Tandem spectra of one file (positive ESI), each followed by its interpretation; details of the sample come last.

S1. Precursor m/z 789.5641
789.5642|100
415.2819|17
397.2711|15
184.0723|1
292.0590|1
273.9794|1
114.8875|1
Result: [M+Na]+ of C48H78O7; probably CC(CCC(=O)O)C1CCC2C3C(O)CC4CC(OC(=O)CCC(C)C5CCC6C7CCC8CC(O)CCC8(C)C7CC(O)C56C)CCC4(C)C3CCC12C or a near isomer. Class: Steroids and steroid derivatives. (p = 0.72). It comes off at 676 s.
Ranked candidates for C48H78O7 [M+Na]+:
- CC(CCC(=O)O)C1CCC2C3C(O)CC4CC(OC(=O)CCC(C)C5CCC6C7CCC8CC(O)CCC8(C)C7CC(O)C56C)CCC4(C)C3CCC12C (0.16)
- CC(CCC(=O)OC1CCC2(C)C(CCC3C2CC(O)C2(C)C(C(C)CCC(=O)O)CCC32)C1)C1CCC2C3CCC4CC(O)CCC4(C)C3CC(O)C12C (0.04)
- none of these (0.80)
Peak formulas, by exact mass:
- 397.2711 C24H38NaO3+
- 415.2819 C24H40NaO4+
- 789.5642 precursor

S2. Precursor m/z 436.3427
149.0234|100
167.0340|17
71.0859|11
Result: C26H46NO4+; most likely C26H42O4 as [M+NH4]+. No structure assigned. Class: Benzene and substituted derivatives. (p = 0.93). It comes off at 700 s.
Ranked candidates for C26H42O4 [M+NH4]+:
- Dinonyl phthalate, CCCCCCCCCOC(=O)c1ccccc1C(=O)OCCCCCCCCC (0.11)
- Octyl decyl phthalate, CCCCCCCCCCOC(=O)c1ccccc1C(=O)OCCCCCCCC (0.05)
- 1-O-heptyl 2-O-undecyl benzene-1,2-dicarboxylate, CCCCCCCCCCCOC(=O)c1ccccc1C(=O)OCCCCCCC (0.04)
- bis(2-ethylheptyl) benzene-1,2-dicarboxylate, CCCCCC(CC)COC(=O)c1ccccc1C(=O)OCC(CC)CCCCC (0.03)
- none of these (0.77)
Peak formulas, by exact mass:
- 71.0859 C5H11+
- 149.0234 C8H5O3+
- 167.0340 C8H7O4+

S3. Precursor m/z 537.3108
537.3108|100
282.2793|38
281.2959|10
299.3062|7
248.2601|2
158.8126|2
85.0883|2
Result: Ion formula probably C31H47NaO4P+. Another ion of the same compound would help confirm this. It comes off at 677 s.

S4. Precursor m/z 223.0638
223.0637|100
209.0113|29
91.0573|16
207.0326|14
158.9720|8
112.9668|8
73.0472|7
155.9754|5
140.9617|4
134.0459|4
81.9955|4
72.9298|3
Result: Likely metal adduct ion. This scan alone may not settle the call. (p = 0.82). It comes off at 672 s.

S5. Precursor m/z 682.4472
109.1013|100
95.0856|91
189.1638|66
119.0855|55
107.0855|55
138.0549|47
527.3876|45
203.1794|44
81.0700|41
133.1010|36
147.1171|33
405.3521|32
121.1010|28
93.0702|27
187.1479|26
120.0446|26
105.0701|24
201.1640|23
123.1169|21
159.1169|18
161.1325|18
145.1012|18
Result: Tentatively 7-Epizucchini factor A, CC1(COC(=O)c2ccccc2)CCC2(C)CCC3(C)C4=C(CCC3(C)C2C1)C1(C)CCC(OC(=O)c2ccc(N)cc2)C(C)(C)C1CC4O or a related isomer (C44H59NO5, [M+H]+). (p = 0.50). It comes off at 674 s.
Ranked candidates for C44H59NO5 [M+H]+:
- 7-Epizucchini factor A, CC1(COC(=O)c2ccccc2)CCC2(C)CCC3(C)C4=C(CCC3(C)C2C1)C1(C)CCC(OC(=O)c2ccc(N)cc2)C(C)(C)C1CC4O (0.35)
- none of these (0.65)
Peak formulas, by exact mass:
- 81.0700 C6H9+
- 93.0702 C7H9+
- 95.0856 C7H11+
- 105.0701 C8H9+
- 107.0855 C8H11+
- 109.1013 C8H13+
- 119.0855 C9H11+
- 120.0446 C7H6NO+
- 121.1010 C9H13+
- 123.1169 C9H15+
- 133.1010 C10H13+
- 138.0549 C7H8NO2+
- 145.1012 C11H13+
- 147.1171 C11H15+
- 159.1169 C12H15+
- 161.1325 C12H17+
- 187.1479 C14H19+
- 189.1638 C14H21+
- 201.1640 C15H21+
- 203.1794 C15H23+
- 405.3521 C30H45+
- 527.3876 C37H51O2+ (loss of C7H9NO3)

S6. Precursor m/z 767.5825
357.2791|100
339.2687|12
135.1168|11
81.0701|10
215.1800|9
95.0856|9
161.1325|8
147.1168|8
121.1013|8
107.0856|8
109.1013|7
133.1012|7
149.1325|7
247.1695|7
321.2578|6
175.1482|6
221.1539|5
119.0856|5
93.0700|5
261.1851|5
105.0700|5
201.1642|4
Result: Tentatively CC(CCC(=O)OC1CCC2(C)C(CCC3C2CC(O)C2(C)C(C(C)CCC(=O)O)CCC32)C1)C1CCC2C3CCC4CC(O)CCC4(C)C3CC(O)C12C or a related isomer (C48H78O7, [M+H]+). Class: Steroids and steroid derivatives. (p = 0.51). It comes off at 676 s.
Peak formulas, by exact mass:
- 81.0701 C6H9+
- 93.0700 C7H9+
- 95.0856 C7H11+
- 105.0700 C8H9+
- 107.0856 C8H11+
- 109.1013 C8H13+
- 119.0856 C9H11+
- 121.1013 C9H13+
- 133.1012 C10H13+
- 135.1168 C10H15+
- 147.1168 C11H15+
- 149.1325 C11H17+
- 161.1325 C12H17+
- 175.1482 C13H19+
- 201.1642 C15H21+
- 215.1800 C16H23+
- 221.1539 C14H21O2+
- 247.1695 C16H23O2+
- 261.1851 C17H25O2+
- 321.2578 C24H33+
- 339.2687 C24H35O+
- 357.2791 C24H37O2+

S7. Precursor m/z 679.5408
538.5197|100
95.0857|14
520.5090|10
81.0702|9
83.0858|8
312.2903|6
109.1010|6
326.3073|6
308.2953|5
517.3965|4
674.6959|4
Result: Probably PE-Cer 34:0;O3, C36H75N2O7P, as [M+H]+. (p = 0.88). It comes off at 682 s.
Peak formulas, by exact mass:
- 81.0702 C6H9+
- 83.0858 C6H11+
- 95.0857 C7H11+
- 109.1010 C8H13+
- 308.2953 C20H38NO+
- 312.2903 C19H38NO2+
- 520.5090 C34H66NO2+ (loss of C2H10NO5P)
- 538.5197 C34H68NO3+ (loss of C2H8NO4P)

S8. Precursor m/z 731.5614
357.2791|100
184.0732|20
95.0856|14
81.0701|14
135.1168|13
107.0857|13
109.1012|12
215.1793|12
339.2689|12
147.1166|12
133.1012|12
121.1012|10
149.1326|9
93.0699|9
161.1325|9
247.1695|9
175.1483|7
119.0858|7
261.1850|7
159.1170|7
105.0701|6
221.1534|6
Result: Candidate ion formulas, none certain: C48H75O5+ (100% of fragment height); C41H80O8P+ (100% of fragment height). If right, neutral C48H74O5, [M+H]+. Assuming C48H75O5+: peaks explained: 357.2791 C24H37O2+, 339.2689 C24H35O+, 261.1850 C17H25O2+, 247.1695 C16H23O2+, 221.1534 C14H21O2+, 215.1793 C16H23+, 175.1483 C13H19+, 161.1325 C12H17+, 159.1170 C12H15+, 149.1326 C11H17+, 147.1166 C11H15+, 135.1168 C10H15+, 133.1012 C10H13+, 121.1012 C9H13+, 119.0858 C9H11+, 109.1012 C8H13+, 107.0857 C8H11+, 105.0701 C8H9+, 95.0856 C7H11+, 93.0699 C7H9+, 81.0701 C6H9+. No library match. It comes off at 675 s.

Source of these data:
The study covers: Homo sapiens, Solanum lycopersicum
Mass spectrometer: Q Exactive
Study design: Benchmark dataset of mixtures of four extracts (human serum reference material, two human fecal samples, tomato seedling) combined at defined ratios. Runs were acquired on a Q Exactive under three chromatographic conditions to test ordination methods on gradients of sample proportions.
This injection: material: mixture of extracts; method: C18-RTshift chromatography, positive mode, Q Exactive; group: mixture percent fecal 1_fecal 2_tomato_serum: 0_25_0_75; extract: 70/30 methanol/water, SPE
Study: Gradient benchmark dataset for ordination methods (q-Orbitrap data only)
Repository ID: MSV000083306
